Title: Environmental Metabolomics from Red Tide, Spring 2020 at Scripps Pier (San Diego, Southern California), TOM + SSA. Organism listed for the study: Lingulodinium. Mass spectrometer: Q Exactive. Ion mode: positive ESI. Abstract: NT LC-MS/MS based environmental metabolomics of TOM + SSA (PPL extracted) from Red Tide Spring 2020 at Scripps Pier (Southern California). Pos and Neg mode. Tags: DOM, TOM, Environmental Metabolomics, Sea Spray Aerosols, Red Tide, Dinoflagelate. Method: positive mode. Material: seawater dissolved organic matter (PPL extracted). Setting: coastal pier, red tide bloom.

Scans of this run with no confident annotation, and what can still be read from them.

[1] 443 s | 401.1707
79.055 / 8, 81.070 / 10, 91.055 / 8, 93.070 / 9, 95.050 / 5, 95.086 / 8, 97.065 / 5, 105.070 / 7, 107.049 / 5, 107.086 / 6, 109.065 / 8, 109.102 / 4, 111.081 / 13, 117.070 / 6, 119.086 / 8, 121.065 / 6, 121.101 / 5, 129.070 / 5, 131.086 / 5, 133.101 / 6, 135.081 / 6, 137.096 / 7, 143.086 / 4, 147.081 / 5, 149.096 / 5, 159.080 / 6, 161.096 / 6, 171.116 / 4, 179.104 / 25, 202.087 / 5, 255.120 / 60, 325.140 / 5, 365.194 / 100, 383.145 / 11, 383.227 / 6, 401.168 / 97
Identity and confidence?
Losses from the precursor: HCl to 365.194. By mass alone: 159.080 C11H11O+, 149.096 C10H13O+, 137.096 C9H13O+, 135.081 C9H11O+, 133.101 C10H13+, 121.065 C8H9O+, 119.086 C9H11+, 117.070 C9H9+, 111.081 C7H11O+, 109.065 C7H9O+, 107.086 C8H11+, 105.070 C8H9+, 95.086 C7H11+, 95.050 C6H7O+, 93.070 C7H9+, 91.055 C7H7+, 81.070 C6H9+, 79.055 C6H7+. No confident formula. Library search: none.

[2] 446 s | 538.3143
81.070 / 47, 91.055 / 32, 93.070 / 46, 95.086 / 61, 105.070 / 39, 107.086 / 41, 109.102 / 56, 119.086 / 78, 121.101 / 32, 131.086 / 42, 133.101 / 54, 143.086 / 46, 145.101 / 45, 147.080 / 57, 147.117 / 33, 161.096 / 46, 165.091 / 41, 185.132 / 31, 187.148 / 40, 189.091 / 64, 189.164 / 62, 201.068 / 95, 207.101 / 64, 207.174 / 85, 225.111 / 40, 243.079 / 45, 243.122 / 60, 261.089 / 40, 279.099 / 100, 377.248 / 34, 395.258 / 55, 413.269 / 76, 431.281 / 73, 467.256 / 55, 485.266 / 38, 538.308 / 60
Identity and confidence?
By mass alone: 147.117 C11H15+, 145.101 C11H13+, 143.086 C11H11+, 133.101 C10H13+, 131.086 C10H11+, 121.101 C9H13+, 119.086 C9H11+, 109.102 C8H13+, 107.086 C8H11+, 105.070 C8H9+, 95.086 C7H11+, 93.070 C7H9+, 91.055 C7H7+, 81.070 C6H9+. Commonly read as 91.055 (benzyl or tropylium), though other structures fit. Candidate ion formulas, none certain: C25H49NO9P+ 0.47. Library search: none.

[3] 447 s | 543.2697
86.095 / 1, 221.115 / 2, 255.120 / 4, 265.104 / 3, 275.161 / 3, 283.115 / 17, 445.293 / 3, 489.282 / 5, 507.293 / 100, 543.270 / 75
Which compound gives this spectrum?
Tentative composition C26H45ClNaO8+. Estimated probability 0.68.
Peak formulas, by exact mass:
- 255.120 = C11H20NaO5+
- 283.115 = C12H20NaO6+
- 507.293 = C26H44NaO8+
- 543.270 = C26H45ClNaO8+ (precursor)

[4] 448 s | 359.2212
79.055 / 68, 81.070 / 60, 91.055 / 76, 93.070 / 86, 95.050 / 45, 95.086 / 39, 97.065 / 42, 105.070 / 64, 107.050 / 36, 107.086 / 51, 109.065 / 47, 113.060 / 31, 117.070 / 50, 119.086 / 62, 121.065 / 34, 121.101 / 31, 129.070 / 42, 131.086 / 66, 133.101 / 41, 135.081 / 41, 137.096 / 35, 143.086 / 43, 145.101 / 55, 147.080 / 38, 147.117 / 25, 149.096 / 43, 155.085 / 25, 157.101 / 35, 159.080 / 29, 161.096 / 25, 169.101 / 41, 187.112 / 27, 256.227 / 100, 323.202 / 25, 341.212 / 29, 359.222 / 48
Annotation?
Likely formula C22H30O4 ([M+H]+, ion C22H31O4+). Estimated probability 0.95.
Peak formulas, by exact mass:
- 79.055 = C6H7+
- 81.070 = C6H9+
- 91.055 = C7H7+
- 93.070 = C7H9+
- 95.050 = C6H7O+
- 95.086 = C7H11+
- 97.065 = C6H9O+
- 105.070 = C8H9+
- 107.050 = C7H7O+
- 107.086 = C8H11+
- 109.065 = C7H9O+
- 113.060 = C6H9O2+
- 117.070 = C9H9+
- 119.086 = C9H11+
- 121.065 = C8H9O+
- 121.101 = C9H13+
- 129.070 = C10H9+
- 131.086 = C10H11+
- 133.101 = C10H13+
- 135.081 = C9H11O+
- 137.096 = C9H13O+
- 143.086 = C11H11+
- 145.101 = C11H13+
- 147.080 = C10H11O+
- 147.117 = C11H15+
- 149.096 = C10H13O+
- 155.085 = C12H11+
- 157.101 = C12H13+
- 159.080 = C11H11O+
- 161.096 = C11H13O+
- 169.101 = C13H13+
- 187.112 = C13H15O+
- 323.202 = C22H27O2+
- 341.212 = C22H29O3+
- 359.222 = C22H31O4+ (precursor)
Possible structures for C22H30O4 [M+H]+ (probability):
- Canrenoic acid, CC12CCC(=O)C=C1C=CC1C2CCC2(C)C1CCC2(O)CCC(=O)O, p=0.24
- 13-epi-13-J4-NeuroP, CCC1C(=O)C=CC1C=CC(O)CC=CCC=CCC=CCCC(=O)O, p=0.04
- other, p=0.72

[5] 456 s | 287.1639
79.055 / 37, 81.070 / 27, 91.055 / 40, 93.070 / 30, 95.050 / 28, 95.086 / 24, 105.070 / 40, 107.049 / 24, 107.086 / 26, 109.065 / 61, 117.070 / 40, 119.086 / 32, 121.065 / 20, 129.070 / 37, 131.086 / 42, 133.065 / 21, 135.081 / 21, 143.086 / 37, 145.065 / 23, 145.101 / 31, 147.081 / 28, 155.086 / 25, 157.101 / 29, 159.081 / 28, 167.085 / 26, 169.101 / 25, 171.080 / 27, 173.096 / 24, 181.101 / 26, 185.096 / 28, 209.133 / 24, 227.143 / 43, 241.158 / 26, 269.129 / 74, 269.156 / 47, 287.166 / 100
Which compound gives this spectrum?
The ion is C18H23O3+. Estimated probability 1.00.
Peak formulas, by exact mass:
- 79.055 = C6H7+
- 81.070 = C6H9+
- 91.055 = C7H7+
- 93.070 = C7H9+
- 95.050 = C6H7O+
- 95.086 = C7H11+
- 105.070 = C8H9+
- 107.049 = C7H7O+
- 107.086 = C8H11+
- 109.065 = C7H9O+
- 117.070 = C9H9+
- 119.086 = C9H11+
- 121.065 = C8H9O+
- 129.070 = C10H9+
- 131.086 = C10H11+
- 133.065 = C9H9O+
- 135.081 = C9H11O+
- 143.086 = C11H11+
- 145.065 = C10H9O+
- 145.101 = C11H13+
- 147.081 = C10H11O+
- 155.086 = C12H11+
- 157.101 = C12H13+
- 159.081 = C11H11O+
- 167.085 = C13H11+
- 169.101 = C13H13+
- 171.080 = C12H11O+
- 173.096 = C12H13O+
- 181.101 = C14H13+
- 185.096 = C13H13O+
- 209.133 = C16H17+
- 227.143 = C16H19O+
- 241.158 = C17H21O+
- 287.166 = C18H23O3+ (precursor)

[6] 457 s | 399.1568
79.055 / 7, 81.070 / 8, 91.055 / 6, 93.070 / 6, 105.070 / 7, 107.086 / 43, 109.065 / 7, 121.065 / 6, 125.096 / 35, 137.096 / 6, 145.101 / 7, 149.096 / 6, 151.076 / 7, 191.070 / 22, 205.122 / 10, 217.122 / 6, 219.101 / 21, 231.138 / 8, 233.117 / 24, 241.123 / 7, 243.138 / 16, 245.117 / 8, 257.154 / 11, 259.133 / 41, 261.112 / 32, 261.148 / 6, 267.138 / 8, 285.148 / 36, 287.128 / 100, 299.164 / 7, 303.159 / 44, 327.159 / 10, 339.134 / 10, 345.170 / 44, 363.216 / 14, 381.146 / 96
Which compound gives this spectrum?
Reads as calcium adduct ion (CaC17H29NO7+). Estimated probability 0.50.

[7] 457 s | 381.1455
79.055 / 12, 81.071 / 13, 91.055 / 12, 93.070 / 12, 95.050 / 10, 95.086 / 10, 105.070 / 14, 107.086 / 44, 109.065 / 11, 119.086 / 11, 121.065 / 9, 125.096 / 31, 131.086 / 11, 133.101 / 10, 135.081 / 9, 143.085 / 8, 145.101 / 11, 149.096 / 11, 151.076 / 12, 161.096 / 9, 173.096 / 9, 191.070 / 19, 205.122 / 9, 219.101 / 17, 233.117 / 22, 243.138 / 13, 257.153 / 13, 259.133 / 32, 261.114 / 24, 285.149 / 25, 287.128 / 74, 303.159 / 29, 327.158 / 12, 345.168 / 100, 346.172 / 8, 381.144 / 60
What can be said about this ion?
By mass alone: 151.076 C9H11O2+, 149.096 C10H13O+, 145.101 C11H13+, 143.085 C11H11+, 135.081 C9H11O+, 133.101 C10H13+, 131.086 C10H11+, 125.096 C8H13O+, 121.065 C8H9O+, 119.086 C9H11+, 109.065 C7H9O+, 107.086 C8H11+, 105.070 C8H9+, 95.086 C7H11+, 95.050 C6H7O+, 93.070 C7H9+, 91.055 C7H7+. No confident formula. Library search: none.

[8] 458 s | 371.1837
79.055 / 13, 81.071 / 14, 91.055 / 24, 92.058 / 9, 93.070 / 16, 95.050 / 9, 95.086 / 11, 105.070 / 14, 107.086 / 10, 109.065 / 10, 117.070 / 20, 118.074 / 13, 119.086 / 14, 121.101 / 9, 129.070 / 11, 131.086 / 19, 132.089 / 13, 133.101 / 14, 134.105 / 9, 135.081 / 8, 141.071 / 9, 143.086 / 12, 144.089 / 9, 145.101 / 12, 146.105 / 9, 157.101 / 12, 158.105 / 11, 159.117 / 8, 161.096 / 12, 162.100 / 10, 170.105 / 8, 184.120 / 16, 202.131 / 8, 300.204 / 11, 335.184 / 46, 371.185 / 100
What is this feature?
Tentative composition C20H28NaO5+. This ion alone may not settle the call. Estimated probability 0.87.
Peak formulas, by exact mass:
- 79.055 = C6H7+
- 81.071 = C6H9+
- 91.055 = C7H7+
- 93.070 = C7H9+
- 95.050 = C6H7O+
- 95.086 = C7H11+
- 105.070 = C8H9+
- 107.086 = C8H11+
- 109.065 = C7H9O+
- 117.070 = C9H9+
- 119.086 = C9H11+
- 121.101 = C9H13+
- 129.070 = C10H9+
- 131.086 = C10H11+
- 133.101 = C10H13+
- 135.081 = C9H11O+
- 141.071 = C11H9+
- 143.086 = C11H11+
- 145.101 = C11H13+
- 157.101 = C12H13+
- 159.117 = C12H15+
- 161.096 = C11H13O+
- 371.185 = C20H28NaO5+ (precursor)

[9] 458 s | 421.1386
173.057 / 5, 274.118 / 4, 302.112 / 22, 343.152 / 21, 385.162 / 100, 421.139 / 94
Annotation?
Likely formula C20H27ClO6 ([M+Na]+, ion C20H27ClNaO6+). Estimated probability 0.86.
Peak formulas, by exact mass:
- 173.057 = C9H10NaO2+
- 302.112 = C15H19NaO5+•
- 343.152 = C18H24NaO5+
- 385.162 = C20H26NaO6+
- 421.139 = C20H27ClNaO6+ (precursor)
Possible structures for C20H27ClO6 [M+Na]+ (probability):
- CC(C)C1(O)C(Cl)C2OC23C2(C)CCC4=C(COC4=O)C2CCC3(O)C1O, p=0.20
- CC(C)C1C(Cl)C2OC23C2(C)CC(O)C4C(=O)OCC4C2CC2OC23C1O, p=0.17
- CC(C)C1C(Cl)C2OC23C2(C)CC(O)C4=C(COC4=O)C2CCC3(O)C1O, p=0.10
- C=C1CCC(O)C2(C)C=CC(=O)C(C)C2C(O)C2(O)C(C)C(=O)OC2C1Cl, p=0.06
- other, p=0.47

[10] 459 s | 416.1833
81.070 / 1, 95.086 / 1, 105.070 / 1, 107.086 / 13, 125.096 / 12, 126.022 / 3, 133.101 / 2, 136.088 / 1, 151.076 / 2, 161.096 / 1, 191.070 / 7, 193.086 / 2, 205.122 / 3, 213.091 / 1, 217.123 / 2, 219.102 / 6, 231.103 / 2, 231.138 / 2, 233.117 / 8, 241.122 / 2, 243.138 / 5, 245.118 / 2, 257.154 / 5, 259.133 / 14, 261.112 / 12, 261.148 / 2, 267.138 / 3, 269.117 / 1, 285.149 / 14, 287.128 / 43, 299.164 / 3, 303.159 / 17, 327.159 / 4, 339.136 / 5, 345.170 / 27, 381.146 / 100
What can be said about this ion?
Tentative composition C20H31ClNO6+. This ion alone may not settle the call. Estimated probability 0.84.
Peak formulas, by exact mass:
- 107.086 = C8H11+
- 125.096 = C8H13O+
- 191.070 = C11H11O3+
- 219.102 = C13H15O3+
- 233.117 = C14H17O3+
- 257.154 = C17H21O2+
- 285.149 = C18H21O3+
- 287.128 = C17H19O4+
- 303.159 = C18H23O4+
- 339.136 = C18H24ClO4+
- 345.170 = C17H28ClNO4+•
- 381.146 = C20H26ClO5+

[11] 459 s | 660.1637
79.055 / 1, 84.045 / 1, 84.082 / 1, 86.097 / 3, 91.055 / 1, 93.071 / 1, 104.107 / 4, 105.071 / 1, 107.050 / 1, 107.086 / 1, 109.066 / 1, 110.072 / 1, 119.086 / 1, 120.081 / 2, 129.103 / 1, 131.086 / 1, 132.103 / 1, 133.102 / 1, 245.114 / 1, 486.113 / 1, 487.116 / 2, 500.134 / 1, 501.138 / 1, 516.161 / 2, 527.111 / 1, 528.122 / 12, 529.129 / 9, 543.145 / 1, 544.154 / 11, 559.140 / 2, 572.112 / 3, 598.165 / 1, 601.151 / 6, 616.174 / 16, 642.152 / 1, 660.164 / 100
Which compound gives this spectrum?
Losses from the precursor: CO2 to 616.174, C5H8O4 to 528.122. By mass alone: 132.103 C6H14NO2+, 110.072 C5H8N3+, 107.086 C8H11+, 104.107 C5H14NO+, 86.097 C5H12N+. Commonly read as 104.107 (choline), 86.097 (leucine or isoleucine immonium), though other structures fit. Candidate ion formulas, none certain: C24H30N5O17+ 0.08. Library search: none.

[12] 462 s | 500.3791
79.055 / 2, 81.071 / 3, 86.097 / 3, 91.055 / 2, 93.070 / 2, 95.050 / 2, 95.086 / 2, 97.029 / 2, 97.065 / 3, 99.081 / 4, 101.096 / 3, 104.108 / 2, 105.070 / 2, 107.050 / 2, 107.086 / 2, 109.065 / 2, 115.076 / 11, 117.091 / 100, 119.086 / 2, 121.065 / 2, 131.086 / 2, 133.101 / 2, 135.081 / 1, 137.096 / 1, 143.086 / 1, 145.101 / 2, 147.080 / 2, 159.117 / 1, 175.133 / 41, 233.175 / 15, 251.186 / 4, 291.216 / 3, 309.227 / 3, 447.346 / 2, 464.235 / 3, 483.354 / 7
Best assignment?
[M+NH4]+ of C24H50O9, probably PPG (8), CC(O)COC(C)COC(C)COC(C)COC(C)COC(C)COC(C)COC(C)CO. Estimated probability 0.75.
Peak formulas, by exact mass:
- 99.081 = C6H11O+
- 115.076 = C6H11O2+
- 117.091 = C6H13O2+
- 175.133 = C9H19O3+
- 233.175 = C12H25O4+
- 483.354 = C24H51O9+
Possible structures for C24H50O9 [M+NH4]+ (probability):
- PPG (8), CC(O)COC(C)COC(C)COC(C)COC(C)COC(C)COC(C)COC(C)CO, p=0.75
- OCCCOCCCOCCCOCCCOCCCOCCCOCCCOCCCO, p=0.05
- CC(O)COC(C)COC(C)COC(C)COCC(C)OCC(C)OCC(C)OCC(C)O, p=0.04
- other, p=0.16

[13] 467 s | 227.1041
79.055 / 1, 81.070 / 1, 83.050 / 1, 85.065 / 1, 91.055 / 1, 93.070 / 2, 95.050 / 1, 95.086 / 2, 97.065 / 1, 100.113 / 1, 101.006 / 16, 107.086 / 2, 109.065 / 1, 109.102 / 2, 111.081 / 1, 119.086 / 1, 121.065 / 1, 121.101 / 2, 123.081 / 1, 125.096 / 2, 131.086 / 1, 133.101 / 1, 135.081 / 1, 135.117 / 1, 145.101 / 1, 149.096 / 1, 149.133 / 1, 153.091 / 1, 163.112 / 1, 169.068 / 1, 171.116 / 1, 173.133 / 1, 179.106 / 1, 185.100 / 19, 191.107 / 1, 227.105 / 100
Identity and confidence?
The ion is C13H16NaO2+. This ion alone may not settle the call.

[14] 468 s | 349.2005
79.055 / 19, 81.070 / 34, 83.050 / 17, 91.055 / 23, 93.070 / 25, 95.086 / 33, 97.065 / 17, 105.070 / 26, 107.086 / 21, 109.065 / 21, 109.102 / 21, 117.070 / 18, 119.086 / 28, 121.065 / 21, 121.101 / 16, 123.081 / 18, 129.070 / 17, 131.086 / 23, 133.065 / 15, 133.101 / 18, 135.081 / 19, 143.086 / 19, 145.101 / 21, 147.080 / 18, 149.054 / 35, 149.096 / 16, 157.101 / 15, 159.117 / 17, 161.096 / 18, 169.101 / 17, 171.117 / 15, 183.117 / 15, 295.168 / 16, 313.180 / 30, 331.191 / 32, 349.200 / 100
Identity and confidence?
Likely formula C20H28O5 ([M+H]+, ion C20H29O5+). Estimated probability 0.84.
Peak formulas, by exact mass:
- 79.055 = C6H7+
- 81.070 = C6H9+
- 83.050 = C5H7O+
- 91.055 = C7H7+
- 93.070 = C7H9+
- 95.086 = C7H11+
- 97.065 = C6H9O+
- 105.070 = C8H9+
- 107.086 = C8H11+
- 109.065 = C7H9O+
- 109.102 = C8H13+
- 117.070 = C9H9+
- 119.086 = C9H11+
- 121.065 = C8H9O+
- 121.101 = C9H13+
- 123.081 = C8H11O+
- 129.070 = C10H9+
- 131.086 = C10H11+
- 133.065 = C9H9O+
- 133.101 = C10H13+
- 135.081 = C9H11O+
- 143.086 = C11H11+
- 145.101 = C11H13+
- 147.080 = C10H11O+
- 149.096 = C10H13O+
- 157.101 = C12H13+
- 159.117 = C12H15+
- 161.096 = C11H13O+
- 169.101 = C13H13+
- 171.117 = C13H15+
- 183.117 = C14H15+
- 313.180 = C20H25O3+
- 331.191 = C20H27O4+
- 349.200 = C20H29O5+ (precursor)

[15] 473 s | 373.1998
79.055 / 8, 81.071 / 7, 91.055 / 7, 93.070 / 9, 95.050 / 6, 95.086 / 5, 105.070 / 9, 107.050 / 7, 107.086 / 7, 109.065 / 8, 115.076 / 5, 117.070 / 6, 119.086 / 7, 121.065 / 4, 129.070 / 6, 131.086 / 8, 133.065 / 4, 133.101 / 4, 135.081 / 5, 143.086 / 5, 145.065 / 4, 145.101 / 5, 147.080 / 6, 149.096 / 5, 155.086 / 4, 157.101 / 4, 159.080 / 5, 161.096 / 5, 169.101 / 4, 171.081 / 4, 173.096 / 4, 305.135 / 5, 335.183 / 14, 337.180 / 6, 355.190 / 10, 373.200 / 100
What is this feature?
Tentative composition C22H29O5+. Estimated probability 0.69.
Peak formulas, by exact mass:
- 79.055 = C6H7+
- 81.071 = C6H9+
- 91.055 = C7H7+
- 93.070 = C7H9+
- 95.050 = C6H7O+
- 95.086 = C7H11+
- 105.070 = C8H9+
- 107.050 = C7H7O+
- 107.086 = C8H11+
- 109.065 = C7H9O+
- 115.076 = C6H11O2+
- 117.070 = C9H9+
- 119.086 = C9H11+
- 121.065 = C8H9O+
- 129.070 = C10H9+
- 131.086 = C10H11+
- 133.065 = C9H9O+
- 133.101 = C10H13+
- 135.081 = C9H11O+
- 143.086 = C11H11+
- 145.065 = C10H9O+
- 145.101 = C11H13+
- 147.080 = C10H11O+
- 149.096 = C10H13O+
- 155.086 = C12H11+
- 157.101 = C12H13+
- 159.080 = C11H11O+
- 161.096 = C11H13O+
- 169.101 = C13H13+
- 171.081 = C12H11O+
- 173.096 = C12H13O+
- 337.180 = C22H25O3+
- 355.190 = C22H27O4+
- 373.200 = C22H29O5+ (precursor)

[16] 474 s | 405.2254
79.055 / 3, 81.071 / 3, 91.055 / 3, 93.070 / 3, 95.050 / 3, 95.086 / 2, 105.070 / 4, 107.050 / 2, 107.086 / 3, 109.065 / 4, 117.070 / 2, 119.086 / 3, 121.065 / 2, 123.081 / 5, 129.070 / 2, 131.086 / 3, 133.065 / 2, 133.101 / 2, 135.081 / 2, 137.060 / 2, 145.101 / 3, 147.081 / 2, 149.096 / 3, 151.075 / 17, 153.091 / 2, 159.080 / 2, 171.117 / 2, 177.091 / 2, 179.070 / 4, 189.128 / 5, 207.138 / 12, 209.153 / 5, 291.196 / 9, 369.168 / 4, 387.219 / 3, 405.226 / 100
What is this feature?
By mass alone: 171.117 C13H15+, 159.080 C11H11O+, 149.096 C10H13O+, 145.101 C11H13+, 135.081 C9H11O+, 133.101 C10H13+, 131.086 C10H11+, 129.070 C10H9+, 123.081 C8H11O+, 121.065 C8H9O+, 119.086 C9H11+, 117.070 C9H9+, 109.065 C7H9O+, 107.086 C8H11+, 107.050 C7H7O+, 105.070 C8H9+, 95.086 C7H11+, 95.050 C6H7O+, 93.070 C7H9+, 91.055 C7H7+, 79.055 C6H7+. Commonly read as 91.055 (benzyl or tropylium), though other structures fit. No confident formula. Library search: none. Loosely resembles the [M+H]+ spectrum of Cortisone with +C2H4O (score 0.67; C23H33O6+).
